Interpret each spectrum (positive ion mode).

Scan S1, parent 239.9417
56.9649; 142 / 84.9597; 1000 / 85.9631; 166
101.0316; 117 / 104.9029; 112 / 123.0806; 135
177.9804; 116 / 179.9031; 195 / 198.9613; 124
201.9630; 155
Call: Likely inorganic or metal-containing ion. Retention 873 s. Collision energy 35.

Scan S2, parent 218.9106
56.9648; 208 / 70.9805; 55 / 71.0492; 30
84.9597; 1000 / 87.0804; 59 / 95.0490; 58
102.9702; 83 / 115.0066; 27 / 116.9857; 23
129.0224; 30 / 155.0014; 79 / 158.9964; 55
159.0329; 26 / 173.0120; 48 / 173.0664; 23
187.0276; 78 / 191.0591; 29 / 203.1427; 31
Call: No confident match or formula. Retention 861 s. Collision energy 35.

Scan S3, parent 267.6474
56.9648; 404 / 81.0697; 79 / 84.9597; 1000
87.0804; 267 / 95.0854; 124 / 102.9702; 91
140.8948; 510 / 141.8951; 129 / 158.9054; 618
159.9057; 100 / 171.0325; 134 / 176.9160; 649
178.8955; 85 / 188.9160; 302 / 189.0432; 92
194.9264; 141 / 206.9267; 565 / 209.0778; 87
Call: No confident match or formula. The spectrum may be mixed. Retention 863 s. Collision energy 35.

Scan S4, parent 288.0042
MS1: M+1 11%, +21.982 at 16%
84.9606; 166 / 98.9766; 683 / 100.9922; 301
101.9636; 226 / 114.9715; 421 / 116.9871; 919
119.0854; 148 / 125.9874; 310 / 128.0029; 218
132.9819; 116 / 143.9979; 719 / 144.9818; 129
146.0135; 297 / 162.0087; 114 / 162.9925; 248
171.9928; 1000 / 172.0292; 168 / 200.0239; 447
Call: Unknown. Retention 873 s. Collision energy 35.

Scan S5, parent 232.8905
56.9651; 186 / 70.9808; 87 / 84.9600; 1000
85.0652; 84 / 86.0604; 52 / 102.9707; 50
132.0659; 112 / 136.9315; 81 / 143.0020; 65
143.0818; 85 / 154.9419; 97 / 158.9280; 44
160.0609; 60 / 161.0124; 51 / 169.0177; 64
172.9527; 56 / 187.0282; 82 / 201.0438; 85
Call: Unknown. The spectrum may be mixed. Retention 862 s. Collision energy 35.

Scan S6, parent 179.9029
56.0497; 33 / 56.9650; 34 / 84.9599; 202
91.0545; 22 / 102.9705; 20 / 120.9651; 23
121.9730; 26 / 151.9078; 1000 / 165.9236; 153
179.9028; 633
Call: Likely inorganic or metal-containing ion. Retention 872 s. Collision energy 35.

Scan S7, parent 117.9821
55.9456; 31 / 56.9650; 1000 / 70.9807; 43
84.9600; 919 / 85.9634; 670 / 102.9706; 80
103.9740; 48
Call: Likely inorganic or metal-containing ion. The spectrum may be mixed. Retention 869 s. Collision energy 35.

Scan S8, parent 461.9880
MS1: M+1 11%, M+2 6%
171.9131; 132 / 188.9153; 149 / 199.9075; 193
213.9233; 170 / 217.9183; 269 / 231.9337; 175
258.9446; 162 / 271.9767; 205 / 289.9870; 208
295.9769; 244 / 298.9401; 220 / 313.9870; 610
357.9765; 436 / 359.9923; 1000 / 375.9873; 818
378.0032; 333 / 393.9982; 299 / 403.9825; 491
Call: Likely inorganic or metal-containing ion. Retention 873 s. Collision energy 35.

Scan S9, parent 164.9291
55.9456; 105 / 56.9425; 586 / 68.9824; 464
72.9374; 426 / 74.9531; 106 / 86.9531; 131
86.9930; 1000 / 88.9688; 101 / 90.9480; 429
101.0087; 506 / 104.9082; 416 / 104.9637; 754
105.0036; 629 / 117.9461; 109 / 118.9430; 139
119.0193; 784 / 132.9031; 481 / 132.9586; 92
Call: Precursor loses CH4O to 132.9031, C2H4O2 to 104.9082. Retention 869 s. Collision energy 35.

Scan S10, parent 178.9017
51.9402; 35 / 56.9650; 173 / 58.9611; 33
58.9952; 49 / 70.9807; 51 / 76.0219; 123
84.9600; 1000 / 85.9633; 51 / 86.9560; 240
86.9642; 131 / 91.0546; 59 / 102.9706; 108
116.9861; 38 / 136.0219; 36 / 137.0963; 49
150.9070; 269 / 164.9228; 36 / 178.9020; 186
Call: Likely inorganic or metal-containing ion. Retention 867 s. Collision energy 35.

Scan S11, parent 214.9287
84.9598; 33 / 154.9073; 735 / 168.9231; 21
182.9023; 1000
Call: Likely inorganic or metal-containing ion. The spectrum may be mixed. Retention 872 s. Collision energy 35.

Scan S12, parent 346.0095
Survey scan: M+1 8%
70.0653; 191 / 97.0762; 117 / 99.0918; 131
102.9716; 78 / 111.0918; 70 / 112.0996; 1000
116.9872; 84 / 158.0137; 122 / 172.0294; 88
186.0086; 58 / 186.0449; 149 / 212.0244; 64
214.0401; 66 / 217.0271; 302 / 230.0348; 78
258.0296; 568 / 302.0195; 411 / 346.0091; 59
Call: Reads as iron adduct ion (FeC10H14N2O8+). This scan alone may not settle the call. Retention 872 s. Collision energy 35.

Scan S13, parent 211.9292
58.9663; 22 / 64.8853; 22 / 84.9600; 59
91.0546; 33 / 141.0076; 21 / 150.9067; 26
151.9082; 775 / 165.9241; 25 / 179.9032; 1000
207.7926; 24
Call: Likely inorganic or metal-containing ion. Retention 873 s. Collision energy 35.

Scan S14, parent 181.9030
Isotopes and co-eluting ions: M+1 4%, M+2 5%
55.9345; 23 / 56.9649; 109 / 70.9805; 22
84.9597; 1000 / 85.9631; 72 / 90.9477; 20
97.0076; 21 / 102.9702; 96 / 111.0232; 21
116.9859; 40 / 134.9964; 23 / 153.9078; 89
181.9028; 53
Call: Likely inorganic or metal-containing ion. Retention 874 s. Collision energy 35.

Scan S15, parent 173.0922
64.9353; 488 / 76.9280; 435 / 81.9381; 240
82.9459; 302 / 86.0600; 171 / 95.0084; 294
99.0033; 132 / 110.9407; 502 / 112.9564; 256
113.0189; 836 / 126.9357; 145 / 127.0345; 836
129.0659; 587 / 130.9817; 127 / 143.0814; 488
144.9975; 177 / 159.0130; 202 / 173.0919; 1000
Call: Best ion formula, uncertain: C7H13N2O3+. This ion alone may not settle the call. Much of the strong signal is not assigned to this ion. Retention 870 s. Collision energy 35.

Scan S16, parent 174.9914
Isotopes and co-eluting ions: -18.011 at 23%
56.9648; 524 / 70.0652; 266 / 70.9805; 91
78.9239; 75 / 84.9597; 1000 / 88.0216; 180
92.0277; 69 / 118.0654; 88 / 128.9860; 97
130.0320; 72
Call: Likely inorganic or metal-containing ion. Retention 865 s. Collision energy 35.

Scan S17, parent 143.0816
54.0339; 88 = C3H4N+ loss of C3H7NO2 / 55.0543; 26 / 56.0495; 1000 = C3H6N+ loss of C3H5NO2
58.0652; 56 = C3H8N+ loss of C3H3NO2 / 64.9549; 28 / 70.0652; 486 = C4H8N+ loss of C2H3NO2
71.0604; 41 = C3H7N2+ loss of C3H4O2 / 82.0652; 50 = C5H8N+ loss of CH3NO2 / 83.0604; 74 = C4H7N2+ loss of C2H4O2
84.0682; 203 / 85.0649; 40 / 85.0761; 36
92.9496; 28 / 97.0760; 32 / 99.0916; 85 = C5H11N2+ loss of CO2
100.0392; 83 = C4H6NO2+ loss of C2H5N / 129.0390; 25 / 143.0813; 174 = C6H11N2O2+ precursor
Call: [M+H]+ of C6H10N2O2; a weak lead is 1,5,6,7,8,8a-hexahydro-[1,3]oxazolo[3,4-a]pyrazin-3-one, O=C1OCC2CNCCN12 or something close to it. Retention 870 s. Collision energy 35.
Candidates for C6H10N2O2 [M+H]+, with the chance of each: 1,5,6,7,8,8a-hexahydro-[1,3]oxazolo[3,4-a]pyrazin-3-one, O=C1OCC2CNCCN12 38%; other 62%

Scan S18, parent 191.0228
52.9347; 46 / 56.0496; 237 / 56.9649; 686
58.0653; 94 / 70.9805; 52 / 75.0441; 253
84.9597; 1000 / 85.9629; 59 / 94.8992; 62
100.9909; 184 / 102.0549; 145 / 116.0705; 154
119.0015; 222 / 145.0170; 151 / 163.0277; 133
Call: Precursor loses CO to 163.0277, CH2O2 to 145.0170. Small ions: 102.0549 C4H8NO2+, 75.0441 C3H7O2+, 58.0653 C3H8N+, 56.0496 C3H6N+. Retention 862 s. Collision energy 35.

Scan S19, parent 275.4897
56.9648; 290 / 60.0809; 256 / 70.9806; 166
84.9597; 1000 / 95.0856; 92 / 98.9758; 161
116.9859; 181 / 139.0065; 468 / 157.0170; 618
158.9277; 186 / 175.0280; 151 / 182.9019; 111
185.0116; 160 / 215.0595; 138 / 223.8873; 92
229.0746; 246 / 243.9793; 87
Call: Small ions: 60.0809 C3H10N+. Retention 859 s. Collision energy 35.

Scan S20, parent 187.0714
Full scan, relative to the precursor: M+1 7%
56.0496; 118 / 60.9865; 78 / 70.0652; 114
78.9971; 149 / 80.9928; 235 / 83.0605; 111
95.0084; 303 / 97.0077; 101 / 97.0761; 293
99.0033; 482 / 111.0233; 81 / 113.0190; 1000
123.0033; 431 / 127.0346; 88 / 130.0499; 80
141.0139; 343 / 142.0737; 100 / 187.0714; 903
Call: The ion is C7H11N2O4+. This scan alone may not settle the call. Much of the strong signal is not assigned to this ion. Retention 873 s. Collision energy 35.

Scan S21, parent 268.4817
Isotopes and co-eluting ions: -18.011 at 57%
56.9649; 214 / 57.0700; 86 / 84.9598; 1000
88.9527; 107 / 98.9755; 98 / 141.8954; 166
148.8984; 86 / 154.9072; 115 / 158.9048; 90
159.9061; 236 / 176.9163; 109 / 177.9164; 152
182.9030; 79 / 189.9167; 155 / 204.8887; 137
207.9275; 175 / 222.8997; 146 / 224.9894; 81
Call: Small ions: 57.0700 C4H9+. Retention 870 s. Collision energy 35.

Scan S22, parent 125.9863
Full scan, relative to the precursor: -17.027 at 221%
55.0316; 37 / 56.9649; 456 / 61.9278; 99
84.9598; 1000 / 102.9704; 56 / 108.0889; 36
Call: Reads as calcium adduct ion (CaC3H4NO2+). Retention 863 s. Collision energy 35.

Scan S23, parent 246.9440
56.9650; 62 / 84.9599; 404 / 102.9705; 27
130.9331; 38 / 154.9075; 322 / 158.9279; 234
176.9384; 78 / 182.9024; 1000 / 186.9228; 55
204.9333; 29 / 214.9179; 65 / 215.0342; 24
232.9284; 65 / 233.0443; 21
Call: Likely inorganic or metal-containing ion. Retention 871 s. Collision energy 35.

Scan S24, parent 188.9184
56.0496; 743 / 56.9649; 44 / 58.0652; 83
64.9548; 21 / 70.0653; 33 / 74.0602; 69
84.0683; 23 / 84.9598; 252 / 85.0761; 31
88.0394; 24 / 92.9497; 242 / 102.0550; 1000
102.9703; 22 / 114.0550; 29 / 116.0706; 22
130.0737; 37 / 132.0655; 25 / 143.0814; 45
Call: Unknown. The spectrum may be mixed. Retention 869 s. Collision energy 35.

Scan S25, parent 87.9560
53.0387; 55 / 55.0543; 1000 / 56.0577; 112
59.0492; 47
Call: Unknown. The spectrum may be mixed. Retention 861 s. Collision energy 35.

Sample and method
Mass spectrometer: Thermo Orbitrap ID-X tribrid
Study design: Plasma metabolomics of adult COVID-19 patients to find metabolite changes linked to disease severity (non-severe outpatients versus severe hospitalized patients).
Run type: pooled QC
This injection: material: Blood (plasma); chromatography: Reversed phase; Thermo Accucore C18 (100 2.1mm, 2.6um)
Dataset: Metabolomics of COVID patients
